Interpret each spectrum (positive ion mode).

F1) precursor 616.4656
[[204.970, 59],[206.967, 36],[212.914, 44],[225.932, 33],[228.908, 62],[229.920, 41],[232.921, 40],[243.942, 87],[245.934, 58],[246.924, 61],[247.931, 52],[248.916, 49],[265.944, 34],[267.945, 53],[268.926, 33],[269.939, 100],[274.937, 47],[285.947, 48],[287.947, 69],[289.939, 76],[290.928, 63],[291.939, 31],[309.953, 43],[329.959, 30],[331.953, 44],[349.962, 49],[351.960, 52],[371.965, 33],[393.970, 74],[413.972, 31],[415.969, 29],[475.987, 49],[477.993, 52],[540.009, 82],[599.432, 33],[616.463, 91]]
Best ion formula, uncertain: C30H66NO11+. A better scan would help confirm this. Some main peaks are unassigned, so the spectrum may be mixed. tR 5.1 min.

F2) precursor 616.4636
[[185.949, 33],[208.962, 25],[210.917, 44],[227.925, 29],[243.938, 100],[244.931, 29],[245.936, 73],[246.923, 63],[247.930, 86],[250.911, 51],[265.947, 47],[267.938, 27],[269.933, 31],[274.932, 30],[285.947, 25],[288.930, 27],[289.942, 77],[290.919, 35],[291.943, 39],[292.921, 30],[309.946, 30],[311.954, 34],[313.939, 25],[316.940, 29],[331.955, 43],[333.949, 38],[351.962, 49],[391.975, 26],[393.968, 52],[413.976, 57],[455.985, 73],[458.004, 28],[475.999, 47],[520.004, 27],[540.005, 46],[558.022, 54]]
Best ion formula, uncertain: C30H66NO11+. A better scan would help confirm this. Some main peaks are unassigned, so the spectrum may be mixed. tR 5.1 min.

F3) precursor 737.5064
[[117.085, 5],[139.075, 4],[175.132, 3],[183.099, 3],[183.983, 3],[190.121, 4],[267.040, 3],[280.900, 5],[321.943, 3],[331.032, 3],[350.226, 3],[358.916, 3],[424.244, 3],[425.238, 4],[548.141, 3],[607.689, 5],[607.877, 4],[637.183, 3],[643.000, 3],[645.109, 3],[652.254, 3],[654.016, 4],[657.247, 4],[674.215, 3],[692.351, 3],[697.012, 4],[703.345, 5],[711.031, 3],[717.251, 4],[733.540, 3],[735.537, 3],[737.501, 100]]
Best ion formula, uncertain: C36H74NaO13+. This ion alone may not settle the call. tR 5.6 min.

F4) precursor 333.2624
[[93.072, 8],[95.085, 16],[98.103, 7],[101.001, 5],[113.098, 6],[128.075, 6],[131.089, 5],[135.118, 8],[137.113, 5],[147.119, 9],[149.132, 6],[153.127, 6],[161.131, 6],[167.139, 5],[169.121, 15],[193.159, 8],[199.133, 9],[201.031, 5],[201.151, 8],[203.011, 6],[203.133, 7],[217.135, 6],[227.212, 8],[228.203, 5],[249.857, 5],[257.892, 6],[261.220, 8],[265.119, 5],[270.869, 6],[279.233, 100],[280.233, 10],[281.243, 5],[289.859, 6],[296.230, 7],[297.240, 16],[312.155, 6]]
Best ion formula, uncertain: C18H37O5+. tR 4.9 min.

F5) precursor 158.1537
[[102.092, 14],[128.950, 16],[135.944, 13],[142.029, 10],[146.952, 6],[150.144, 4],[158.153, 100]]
Best ion formula, uncertain: C9H20NO+. tR 4.5 min.

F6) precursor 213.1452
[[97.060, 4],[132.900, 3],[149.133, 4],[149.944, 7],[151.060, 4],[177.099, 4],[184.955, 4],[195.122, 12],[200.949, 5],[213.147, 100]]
Best ion formula, uncertain: C10H22NaO3+. This ion alone may not settle the call. tR 4.0 min.

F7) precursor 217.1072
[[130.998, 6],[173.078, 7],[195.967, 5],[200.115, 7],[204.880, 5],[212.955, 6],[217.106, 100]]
Best ion formula, uncertain: C10H17O5+. Possibly formed in the source. tR 4.4 min.

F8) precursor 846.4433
[[119.085, 21] [C9H11+],[135.080, 7] [C9H11O+],[281.137, 5] [C15H21O5+],[415.211, 32] [C24H31O6+],[416.214, 10],[432.237, 13] [C24H34NO6+],[433.216, 2],[437.193, 100] [C26H29O6+],[438.198, 12]]
Best ion formula, uncertain: C48H64NO12+. This ion alone may not settle the call. Estimated probability 0.68. tR 5.3 min.

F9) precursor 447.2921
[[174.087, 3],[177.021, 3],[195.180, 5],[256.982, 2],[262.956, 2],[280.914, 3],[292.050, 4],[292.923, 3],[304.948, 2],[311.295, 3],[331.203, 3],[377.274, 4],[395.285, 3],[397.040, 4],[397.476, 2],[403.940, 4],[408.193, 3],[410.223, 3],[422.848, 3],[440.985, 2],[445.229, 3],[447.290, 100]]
Best ion formula, uncertain: C21H44NaO8+. This ion alone may not settle the call. tR 4.2 min.

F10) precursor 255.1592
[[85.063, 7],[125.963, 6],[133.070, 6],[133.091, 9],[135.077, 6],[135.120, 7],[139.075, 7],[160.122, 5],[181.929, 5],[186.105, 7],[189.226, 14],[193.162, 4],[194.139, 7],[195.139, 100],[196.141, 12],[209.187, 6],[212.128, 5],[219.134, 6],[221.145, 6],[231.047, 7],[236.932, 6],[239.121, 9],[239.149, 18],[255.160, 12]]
The ion is C14H23O4+. A better scan would help confirm this. tR 4.6 min.

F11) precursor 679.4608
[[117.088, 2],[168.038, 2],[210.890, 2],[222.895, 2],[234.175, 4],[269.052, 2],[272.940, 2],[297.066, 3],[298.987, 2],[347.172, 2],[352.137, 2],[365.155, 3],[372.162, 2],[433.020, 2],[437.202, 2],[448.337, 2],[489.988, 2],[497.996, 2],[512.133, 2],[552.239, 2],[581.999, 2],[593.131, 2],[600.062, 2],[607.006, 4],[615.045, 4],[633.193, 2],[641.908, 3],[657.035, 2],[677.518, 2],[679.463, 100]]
Best ion formula, uncertain: C33H68NaO12+. This ion alone may not settle the call. tR 5.3 min.

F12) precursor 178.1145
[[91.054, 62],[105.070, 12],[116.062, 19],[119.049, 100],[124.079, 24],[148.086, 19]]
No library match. No confident formula. tR 5.5 min.

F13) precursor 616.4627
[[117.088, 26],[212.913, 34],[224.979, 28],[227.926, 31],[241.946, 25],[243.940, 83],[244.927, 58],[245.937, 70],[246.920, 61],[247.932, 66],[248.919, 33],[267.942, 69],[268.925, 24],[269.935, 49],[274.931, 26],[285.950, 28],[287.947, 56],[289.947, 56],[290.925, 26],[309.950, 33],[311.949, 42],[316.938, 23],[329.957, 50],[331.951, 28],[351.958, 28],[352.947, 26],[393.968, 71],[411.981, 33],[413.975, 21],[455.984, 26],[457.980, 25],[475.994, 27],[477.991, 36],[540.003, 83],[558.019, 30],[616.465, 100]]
Best ion formula, uncertain: C30H66NO11+. A better scan would help confirm this. Some main peaks are unassigned, so the spectrum may be mixed. tR 5.1 min.

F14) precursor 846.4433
[[119.085, 32] [C9H11+],[120.088, 3],[135.080, 11] [C9H11O+],[147.062, 2],[281.138, 8] [C15H21O5+],[415.211, 45] [C24H31O6+],[416.214, 15],[417.217, 3],[432.236, 15] [C24H34NO6+],[433.239, 5],[437.193, 100] [C26H29O6+],[438.197, 12]]
Best ion formula, uncertain: C48H64NO12+. This ion alone may not settle the call. Estimated probability 0.66. tR 5.3 min.

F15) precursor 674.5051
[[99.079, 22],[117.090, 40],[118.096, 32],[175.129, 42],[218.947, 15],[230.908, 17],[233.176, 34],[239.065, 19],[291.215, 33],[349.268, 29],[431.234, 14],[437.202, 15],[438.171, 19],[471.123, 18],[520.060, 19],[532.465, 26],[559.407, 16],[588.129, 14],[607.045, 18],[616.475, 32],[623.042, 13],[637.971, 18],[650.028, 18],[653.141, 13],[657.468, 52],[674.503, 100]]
The ion is C33H72NO12+. A better scan would help confirm this. tR 5.4 min.

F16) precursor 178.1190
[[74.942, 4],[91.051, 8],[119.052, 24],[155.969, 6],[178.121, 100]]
Best ion formula, uncertain: C9H17NNaO+. A better scan would help confirm this. tR 4.7 min.

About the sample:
Instrument: maXis
Study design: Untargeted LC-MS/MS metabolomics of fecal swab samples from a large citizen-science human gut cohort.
Sample metadata: run type: blank
Study: AmericanGut3K dataset
